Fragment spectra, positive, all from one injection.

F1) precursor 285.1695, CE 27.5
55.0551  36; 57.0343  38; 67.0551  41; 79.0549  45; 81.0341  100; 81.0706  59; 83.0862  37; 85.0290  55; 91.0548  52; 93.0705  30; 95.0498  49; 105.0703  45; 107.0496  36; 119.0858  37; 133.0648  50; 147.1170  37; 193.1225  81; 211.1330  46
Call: Likely formula C15H24O5 ([M+H]+, ion C15H25O5+). Likely class: Fatty Acyls.
Assigned peaks: 55.0551 C4H7+ | 57.0343 C3H5O+ | 67.0551 C5H7+ | 79.0549 C6H7+ | 81.0341 C5H5O+ | 81.0706 C6H9+ | 83.0862 C6H11+ | 85.0290 C4H5O2+ | 91.0548 C7H7+ | 93.0705 C7H9+ | 95.0498 C6H7O+ | 105.0703 C8H9+ | 107.0496 C7H7O+ | 119.0858 C9H11+ | 133.0648 C9H9O+ | 147.1170 C11H15+ | 193.1225 C12H17O2+ (C3H8O3 lost) | 211.1330 C12H19O3+ (C3H6O2 lost)
Chance of each structure for C15H24O5 [M+H]+: O=C(CCCCCCCc1ccco1)OCC(O)CO (in silico): 11% | CCC=CCC1C(=O)CCC1CC(=O)OCC(O)CO: 10% | something else: 79%

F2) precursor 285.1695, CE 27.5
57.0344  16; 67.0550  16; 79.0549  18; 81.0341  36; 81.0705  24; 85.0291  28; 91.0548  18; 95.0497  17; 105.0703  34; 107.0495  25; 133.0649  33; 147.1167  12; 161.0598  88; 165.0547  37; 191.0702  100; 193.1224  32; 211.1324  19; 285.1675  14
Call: Ion formula probably C15H25O5+.
Assigned peaks: 57.0344 C3H5O+ | 67.0550 C5H7+ | 79.0549 C6H7+ | 81.0341 C5H5O+ | 81.0705 C6H9+ | 85.0291 C4H5O2+ | 91.0548 C7H7+ | 95.0497 C6H7O+ | 105.0703 C8H9+ | 107.0495 C7H7O+ | 133.0649 C9H9O+ | 147.1167 C11H15+ | 193.1224 C12H17O2+ (C3H8O3 lost) | 211.1324 C12H19O3+ (C3H6O2 lost) | 285.1675 C15H25O5+ precursor

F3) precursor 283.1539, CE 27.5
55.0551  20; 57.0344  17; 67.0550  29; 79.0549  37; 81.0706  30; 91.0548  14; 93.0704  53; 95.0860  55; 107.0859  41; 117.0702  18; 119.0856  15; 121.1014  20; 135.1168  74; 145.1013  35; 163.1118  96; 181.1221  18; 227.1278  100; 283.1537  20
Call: Likely formula C15H22O5 ([M+H]+, ion C15H23O5+).
Assigned peaks: 55.0551 C4H7+ | 57.0344 C3H5O+ | 67.0550 C5H7+ | 79.0549 C6H7+ | 81.0706 C6H9+ | 91.0548 C7H7+ | 93.0704 C7H9+ | 95.0860 C7H11+ | 107.0859 C8H11+ | 117.0702 C9H9+ | 119.0856 C9H11+ | 121.1014 C9H13+ | 135.1168 C10H15+ | 145.1013 C11H13+ | 163.1118 C11H15O+ | 181.1221 C11H17O2+ | 227.1278 C12H19O4+ (C3H4O lost) | 283.1537 C15H23O5+ precursor

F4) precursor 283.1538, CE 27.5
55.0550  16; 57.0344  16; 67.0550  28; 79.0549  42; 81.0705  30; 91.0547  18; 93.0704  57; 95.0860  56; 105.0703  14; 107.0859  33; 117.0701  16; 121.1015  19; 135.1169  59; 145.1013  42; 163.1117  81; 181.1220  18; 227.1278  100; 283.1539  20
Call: Likely formula C15H22O5 ([M+H]+, ion C15H23O5+).
Assigned peaks: 55.0550 C4H7+ | 57.0344 C3H5O+ | 67.0550 C5H7+ | 79.0549 C6H7+ | 81.0705 C6H9+ | 91.0547 C7H7+ | 93.0704 C7H9+ | 95.0860 C7H11+ | 105.0703 C8H9+ | 107.0859 C8H11+ | 117.0701 C9H9+ | 121.1015 C9H13+ | 135.1169 C10H15+ | 145.1013 C11H13+ | 163.1117 C11H15O+ | 181.1220 C11H17O2+ | 227.1278 C12H19O4+ (C3H4O lost) | 283.1539 C15H23O5+ precursor

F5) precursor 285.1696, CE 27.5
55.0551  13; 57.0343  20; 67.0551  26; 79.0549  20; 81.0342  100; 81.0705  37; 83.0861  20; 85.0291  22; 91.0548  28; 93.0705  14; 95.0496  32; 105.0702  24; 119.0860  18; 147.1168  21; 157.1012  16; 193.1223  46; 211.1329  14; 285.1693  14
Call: Likely formula C15H24O5 ([M+H]+, ion C15H25O5+). Likely class: Fatty Acyls.
Assigned peaks: 55.0551 C4H7+ | 57.0343 C3H5O+ | 67.0551 C5H7+ | 79.0549 C6H7+ | 81.0342 C5H5O+ | 81.0705 C6H9+ | 83.0861 C6H11+ | 85.0291 C4H5O2+ | 91.0548 C7H7+ | 93.0705 C7H9+ | 95.0496 C6H7O+ | 105.0702 C8H9+ | 119.0860 C9H11+ | 147.1168 C11H15+ | 157.1012 C12H13+ | 193.1223 C12H17O2+ (C3H8O3 lost) | 211.1329 C12H19O3+ (C3H6O2 lost) | 285.1693 C15H25O5+ precursor
Chance of each structure for C15H24O5 [M+H]+: O=C(CCCCCCCc1ccco1)OCC(O)CO (in silico): 11% | CCC=CCC1C(=O)CCC1CC(=O)OCC(O)CO: 10% | something else: 79%

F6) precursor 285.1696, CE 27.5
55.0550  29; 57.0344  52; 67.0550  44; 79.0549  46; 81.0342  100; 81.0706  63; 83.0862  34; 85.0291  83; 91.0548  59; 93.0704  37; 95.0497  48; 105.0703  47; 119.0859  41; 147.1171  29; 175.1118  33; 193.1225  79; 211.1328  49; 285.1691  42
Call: Likely formula C15H24O5 ([M+H]+, ion C15H25O5+). Likely class: Fatty Acyls.
Assigned peaks: 55.0550 C4H7+ | 57.0344 C3H5O+ | 67.0550 C5H7+ | 79.0549 C6H7+ | 81.0342 C5H5O+ | 81.0706 C6H9+ | 83.0862 C6H11+ | 85.0291 C4H5O2+ | 91.0548 C7H7+ | 93.0704 C7H9+ | 95.0497 C6H7O+ | 105.0703 C8H9+ | 119.0859 C9H11+ | 147.1171 C11H15+ | 175.1118 C12H15O+ | 193.1225 C12H17O2+ (C3H8O3 lost) | 211.1328 C12H19O3+ (C3H6O2 lost) | 285.1691 C15H25O5+ precursor
Chance of each structure for C15H24O5 [M+H]+: O=C(CCCCCCCc1ccco1)OCC(O)CO (in silico): 11% | CCC=CCC1C(=O)CCC1CC(=O)OCC(O)CO: 10% | something else: 79%

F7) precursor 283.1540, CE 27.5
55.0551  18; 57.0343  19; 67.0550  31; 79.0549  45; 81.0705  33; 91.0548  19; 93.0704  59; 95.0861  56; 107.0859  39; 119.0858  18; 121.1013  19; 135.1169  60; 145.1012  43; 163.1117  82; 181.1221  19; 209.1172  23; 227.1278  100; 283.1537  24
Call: Likely formula C15H22O5 ([M+H]+, ion C15H23O5+).
Assigned peaks: 55.0551 C4H7+ | 57.0343 C3H5O+ | 67.0550 C5H7+ | 79.0549 C6H7+ | 81.0705 C6H9+ | 91.0548 C7H7+ | 93.0704 C7H9+ | 95.0861 C7H11+ | 107.0859 C8H11+ | 119.0858 C9H11+ | 121.1013 C9H13+ | 135.1169 C10H15+ | 145.1012 C11H13+ | 163.1117 C11H15O+ | 181.1221 C11H17O2+ | 209.1172 C12H17O3+ (C3H6O2 lost) | 227.1278 C12H19O4+ (C3H4O lost) | 283.1537 C15H23O5+ precursor

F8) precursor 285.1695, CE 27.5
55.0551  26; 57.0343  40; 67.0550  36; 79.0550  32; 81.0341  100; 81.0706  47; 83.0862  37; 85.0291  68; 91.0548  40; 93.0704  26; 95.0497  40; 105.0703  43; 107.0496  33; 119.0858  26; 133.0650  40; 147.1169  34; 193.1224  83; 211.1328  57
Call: Likely formula C15H24O5 ([M+H]+, ion C15H25O5+). Likely class: Fatty Acyls.
Assigned peaks: 55.0551 C4H7+ | 57.0343 C3H5O+ | 67.0550 C5H7+ | 79.0550 C6H7+ | 81.0341 C5H5O+ | 81.0706 C6H9+ | 83.0862 C6H11+ | 85.0291 C4H5O2+ | 91.0548 C7H7+ | 93.0704 C7H9+ | 95.0497 C6H7O+ | 105.0703 C8H9+ | 107.0496 C7H7O+ | 119.0858 C9H11+ | 133.0650 C9H9O+ | 147.1169 C11H15+ | 193.1224 C12H17O2+ (C3H8O3 lost) | 211.1328 C12H19O3+ (C3H6O2 lost)
Chance of each structure for C15H24O5 [M+H]+: O=C(CCCCCCCc1ccco1)OCC(O)CO (in silico): 11% | CCC=CCC1C(=O)CCC1CC(=O)OCC(O)CO: 10% | something else: 79%

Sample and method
Organism listed for the study: Artocarpus heterophyllus
MS platform: Q Exactive
Project: Reference metabolome of Artocarpus heterophyllus, several tissues, redundant spectra removed
